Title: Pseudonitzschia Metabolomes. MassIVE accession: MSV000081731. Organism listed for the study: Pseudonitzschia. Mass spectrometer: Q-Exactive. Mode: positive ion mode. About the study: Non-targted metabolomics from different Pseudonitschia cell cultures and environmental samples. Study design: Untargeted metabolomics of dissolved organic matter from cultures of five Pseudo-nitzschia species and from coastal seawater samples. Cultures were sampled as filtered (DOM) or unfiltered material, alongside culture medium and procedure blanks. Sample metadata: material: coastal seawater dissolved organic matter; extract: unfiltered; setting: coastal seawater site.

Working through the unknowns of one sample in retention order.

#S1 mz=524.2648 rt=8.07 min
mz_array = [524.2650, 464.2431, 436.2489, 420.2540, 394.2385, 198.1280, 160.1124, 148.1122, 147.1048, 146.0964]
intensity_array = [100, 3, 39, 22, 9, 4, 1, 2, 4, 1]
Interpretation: Small ions: 148.1122 C10H14N+. No formula scored well. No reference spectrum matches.

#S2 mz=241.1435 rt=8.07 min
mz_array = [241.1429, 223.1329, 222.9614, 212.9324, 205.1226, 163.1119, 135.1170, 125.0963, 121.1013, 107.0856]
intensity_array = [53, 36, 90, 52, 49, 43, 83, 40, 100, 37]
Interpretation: Small ions: 163.1119 C11H15O+, 135.1170 C10H15+, 125.0963 C8H13O+, 121.1013 C9H13+, 107.0856 C8H11+. No formula scored well. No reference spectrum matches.

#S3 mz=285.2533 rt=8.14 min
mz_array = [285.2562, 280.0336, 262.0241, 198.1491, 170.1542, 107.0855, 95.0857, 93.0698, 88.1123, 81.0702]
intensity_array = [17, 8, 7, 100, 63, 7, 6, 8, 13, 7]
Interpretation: Small ions: 170.1542 C10H20NO+, 107.0855 C8H11+, 95.0857 C7H11+, 93.0698 C7H9+, 88.1123 C5H14N+, 81.0702 C6H9+. No formula scored well. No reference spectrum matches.

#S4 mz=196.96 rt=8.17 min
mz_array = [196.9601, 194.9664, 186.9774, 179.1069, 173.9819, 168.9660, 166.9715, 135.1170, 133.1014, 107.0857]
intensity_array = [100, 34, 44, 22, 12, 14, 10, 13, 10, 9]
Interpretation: Reads as inorganic or metal-containing ion. This scan alone may not settle the call.

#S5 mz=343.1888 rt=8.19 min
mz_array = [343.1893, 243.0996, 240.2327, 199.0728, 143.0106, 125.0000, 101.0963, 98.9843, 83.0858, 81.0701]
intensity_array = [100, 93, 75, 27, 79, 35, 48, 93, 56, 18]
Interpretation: Small ions: 101.0963 C6H13O+, 83.0858 C6H11+, 81.0701 C6H9+. No formula scored well. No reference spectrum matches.

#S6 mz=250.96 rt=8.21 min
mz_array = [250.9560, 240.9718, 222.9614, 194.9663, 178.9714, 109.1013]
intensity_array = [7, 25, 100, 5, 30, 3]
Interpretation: Reads as inorganic or metal-containing ion.

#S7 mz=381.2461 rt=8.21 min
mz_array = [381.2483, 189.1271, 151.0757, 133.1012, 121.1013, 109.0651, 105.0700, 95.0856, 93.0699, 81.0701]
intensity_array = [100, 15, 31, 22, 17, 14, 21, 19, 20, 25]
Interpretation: Small ions: 133.1012 C10H13+, 121.1013 C9H13+, 109.0651 C7H9O+, 105.0700 C8H9+, 95.0856 C7H11+, 93.0699 C7H9+, 81.0701 C6H9+. No formula scored well. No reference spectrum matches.

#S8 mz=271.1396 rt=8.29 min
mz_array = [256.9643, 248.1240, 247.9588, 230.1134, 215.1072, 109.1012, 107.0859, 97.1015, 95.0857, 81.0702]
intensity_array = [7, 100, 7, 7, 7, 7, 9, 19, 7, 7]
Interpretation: No formula scored well. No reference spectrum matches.

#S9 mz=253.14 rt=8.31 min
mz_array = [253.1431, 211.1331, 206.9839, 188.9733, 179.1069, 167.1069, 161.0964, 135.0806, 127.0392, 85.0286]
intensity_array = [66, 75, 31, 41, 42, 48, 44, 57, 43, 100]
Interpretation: Small ions: 85.0286 C4H5O2+. No formula scored well. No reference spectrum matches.

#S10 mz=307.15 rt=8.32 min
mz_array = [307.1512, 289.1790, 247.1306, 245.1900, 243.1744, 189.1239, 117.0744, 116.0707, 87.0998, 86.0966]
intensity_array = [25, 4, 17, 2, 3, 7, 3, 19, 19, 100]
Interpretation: Small ions: 116.0707 C5H10NO2+, 86.0966 C5H12N+. No formula scored well. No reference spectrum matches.

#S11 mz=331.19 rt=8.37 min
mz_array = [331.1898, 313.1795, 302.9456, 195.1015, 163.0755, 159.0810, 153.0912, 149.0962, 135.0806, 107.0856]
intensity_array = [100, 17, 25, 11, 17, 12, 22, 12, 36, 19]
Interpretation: Small ions: 149.0962 C10H13O+, 135.0806 C9H11O+, 107.0856 C8H11+. No formula scored well. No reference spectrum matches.

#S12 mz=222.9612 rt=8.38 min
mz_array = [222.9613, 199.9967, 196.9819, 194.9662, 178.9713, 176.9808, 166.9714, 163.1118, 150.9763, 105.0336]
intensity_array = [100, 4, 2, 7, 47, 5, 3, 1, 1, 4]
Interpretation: Reads as inorganic or metal-containing ion.

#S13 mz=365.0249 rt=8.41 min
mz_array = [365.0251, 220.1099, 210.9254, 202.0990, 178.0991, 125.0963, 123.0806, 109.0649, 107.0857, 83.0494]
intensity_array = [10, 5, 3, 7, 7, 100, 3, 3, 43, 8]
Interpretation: Small ions: 125.0963 C8H13O+, 107.0857 C8H11+, 83.0494 C5H7O+. No formula scored well. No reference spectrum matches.

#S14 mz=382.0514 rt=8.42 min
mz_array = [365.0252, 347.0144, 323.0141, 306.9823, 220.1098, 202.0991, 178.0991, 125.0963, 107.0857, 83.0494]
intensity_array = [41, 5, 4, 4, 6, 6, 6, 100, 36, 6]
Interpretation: Small ions: 125.0963 C8H13O+, 107.0857 C8H11+, 83.0494 C5H7O+. No formula scored well. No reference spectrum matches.

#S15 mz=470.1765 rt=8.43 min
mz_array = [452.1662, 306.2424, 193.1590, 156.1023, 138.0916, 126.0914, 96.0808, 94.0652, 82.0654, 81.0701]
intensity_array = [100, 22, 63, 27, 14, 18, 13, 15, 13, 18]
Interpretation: Small ions: 156.1023 C8H14NO2+, 138.0916 C8H12NO+, 126.0914 C7H12NO+, 96.0808 C6H10N+, 94.0652 C6H8N+, 82.0654 C5H8N+, 81.0701 C6H9+. No formula scored well. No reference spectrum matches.
